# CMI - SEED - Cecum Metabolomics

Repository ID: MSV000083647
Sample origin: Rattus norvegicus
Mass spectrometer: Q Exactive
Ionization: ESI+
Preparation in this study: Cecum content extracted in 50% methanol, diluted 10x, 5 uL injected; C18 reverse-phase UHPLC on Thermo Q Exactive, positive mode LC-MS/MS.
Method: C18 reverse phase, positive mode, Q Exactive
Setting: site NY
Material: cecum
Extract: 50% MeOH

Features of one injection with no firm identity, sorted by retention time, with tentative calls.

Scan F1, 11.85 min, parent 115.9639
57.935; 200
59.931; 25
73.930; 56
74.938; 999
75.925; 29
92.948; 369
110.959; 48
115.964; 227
Reads as inorganic or metal-containing ion.

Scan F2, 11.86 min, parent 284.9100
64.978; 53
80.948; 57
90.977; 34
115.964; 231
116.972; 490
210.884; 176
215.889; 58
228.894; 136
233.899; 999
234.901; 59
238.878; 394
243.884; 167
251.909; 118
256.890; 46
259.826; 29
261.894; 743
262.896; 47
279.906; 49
Reads as inorganic or metal-containing ion.

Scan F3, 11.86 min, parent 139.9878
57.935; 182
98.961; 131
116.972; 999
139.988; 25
Reads as inorganic or metal-containing ion.

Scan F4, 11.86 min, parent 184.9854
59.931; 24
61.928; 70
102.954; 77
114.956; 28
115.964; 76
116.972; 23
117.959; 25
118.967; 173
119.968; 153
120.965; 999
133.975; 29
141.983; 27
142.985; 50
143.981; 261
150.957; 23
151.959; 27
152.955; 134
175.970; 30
Reads as inorganic or metal-containing ion.

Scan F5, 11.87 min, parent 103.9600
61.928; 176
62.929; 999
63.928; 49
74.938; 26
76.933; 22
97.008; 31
Reads as inorganic or metal-containing ion.

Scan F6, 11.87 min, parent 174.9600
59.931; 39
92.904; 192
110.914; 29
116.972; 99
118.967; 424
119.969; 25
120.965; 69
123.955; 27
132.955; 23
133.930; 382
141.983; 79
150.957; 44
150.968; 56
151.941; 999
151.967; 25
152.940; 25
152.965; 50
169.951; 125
Reads as inorganic or metal-containing ion.

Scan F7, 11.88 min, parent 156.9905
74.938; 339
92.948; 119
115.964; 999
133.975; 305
Reads as inorganic or metal-containing ion.

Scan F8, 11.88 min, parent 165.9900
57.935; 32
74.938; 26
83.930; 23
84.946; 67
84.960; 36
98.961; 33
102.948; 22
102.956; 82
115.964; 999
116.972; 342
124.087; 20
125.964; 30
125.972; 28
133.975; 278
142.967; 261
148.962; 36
Reads as inorganic or metal-containing ion.

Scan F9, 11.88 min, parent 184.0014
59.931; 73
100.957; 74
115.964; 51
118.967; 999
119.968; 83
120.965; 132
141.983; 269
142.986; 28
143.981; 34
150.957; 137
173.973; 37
Reads as inorganic or metal-containing ion.

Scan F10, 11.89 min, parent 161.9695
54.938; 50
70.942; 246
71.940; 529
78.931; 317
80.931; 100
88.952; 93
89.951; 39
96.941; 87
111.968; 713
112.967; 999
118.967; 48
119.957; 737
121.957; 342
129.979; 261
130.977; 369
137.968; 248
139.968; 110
Reads as inorganic or metal-containing ion.

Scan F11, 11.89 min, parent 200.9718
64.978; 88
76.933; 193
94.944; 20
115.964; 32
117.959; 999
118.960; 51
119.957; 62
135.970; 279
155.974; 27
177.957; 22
Reads as inorganic or metal-containing ion.

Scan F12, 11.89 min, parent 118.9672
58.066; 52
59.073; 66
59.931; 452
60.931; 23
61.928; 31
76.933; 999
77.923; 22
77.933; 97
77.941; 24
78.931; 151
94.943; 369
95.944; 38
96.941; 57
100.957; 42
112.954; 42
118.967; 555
Reads as inorganic or metal-containing ion.

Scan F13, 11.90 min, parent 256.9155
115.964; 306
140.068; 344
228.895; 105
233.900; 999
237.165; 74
Reads as inorganic or metal-containing ion.

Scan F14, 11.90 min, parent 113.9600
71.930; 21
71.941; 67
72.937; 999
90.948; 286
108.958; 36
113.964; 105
Reads as inorganic or metal-containing ion.

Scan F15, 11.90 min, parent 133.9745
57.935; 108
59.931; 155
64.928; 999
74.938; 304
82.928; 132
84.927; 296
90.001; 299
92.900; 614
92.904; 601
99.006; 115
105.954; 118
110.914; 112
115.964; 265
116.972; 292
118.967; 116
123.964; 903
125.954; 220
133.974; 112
Reads as inorganic or metal-containing ion.
